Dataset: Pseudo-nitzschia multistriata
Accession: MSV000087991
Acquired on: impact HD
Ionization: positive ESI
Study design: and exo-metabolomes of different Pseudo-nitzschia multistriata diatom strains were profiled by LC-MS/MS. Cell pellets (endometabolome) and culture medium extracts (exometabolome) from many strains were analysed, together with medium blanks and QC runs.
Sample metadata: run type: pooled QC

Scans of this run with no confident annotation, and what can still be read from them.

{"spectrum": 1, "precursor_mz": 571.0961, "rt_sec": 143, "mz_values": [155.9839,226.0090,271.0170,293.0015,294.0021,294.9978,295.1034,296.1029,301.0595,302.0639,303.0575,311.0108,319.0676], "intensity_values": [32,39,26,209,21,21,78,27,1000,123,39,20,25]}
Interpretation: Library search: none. Tentative formulas, best first: C25H23N4O8S2+ (score 0.10, explains 97%).

{"spectrum": 2, "precursor_mz": 758.5710, "rt_sec": 248, "mz_values": [104.0741,133.0577,167.0830,184.0501,185.0535,185.0940,193.0616,370.2305,397.1796,756.4851,758.5801], "intensity_values": [22,20,30,1000,72,78,24,26,34,20,50], "assignment": ["","","","","","C6H18O4P+","","","","",""]}
Interpretation: Ion formula probably C42H81NO8P+. (p = 0.74)

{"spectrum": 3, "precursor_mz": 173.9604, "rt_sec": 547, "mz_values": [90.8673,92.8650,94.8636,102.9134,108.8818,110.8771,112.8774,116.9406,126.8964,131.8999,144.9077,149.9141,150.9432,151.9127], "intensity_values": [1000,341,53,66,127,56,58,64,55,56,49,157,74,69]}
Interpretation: Reads as inorganic or metal-containing ion. (p = 0.65)

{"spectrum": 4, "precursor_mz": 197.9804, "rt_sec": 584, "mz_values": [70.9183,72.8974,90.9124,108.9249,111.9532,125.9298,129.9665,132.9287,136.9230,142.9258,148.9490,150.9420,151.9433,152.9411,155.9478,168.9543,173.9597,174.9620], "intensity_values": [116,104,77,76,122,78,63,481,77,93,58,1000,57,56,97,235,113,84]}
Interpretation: Reads as inorganic or metal-containing ion. (p = 0.80)
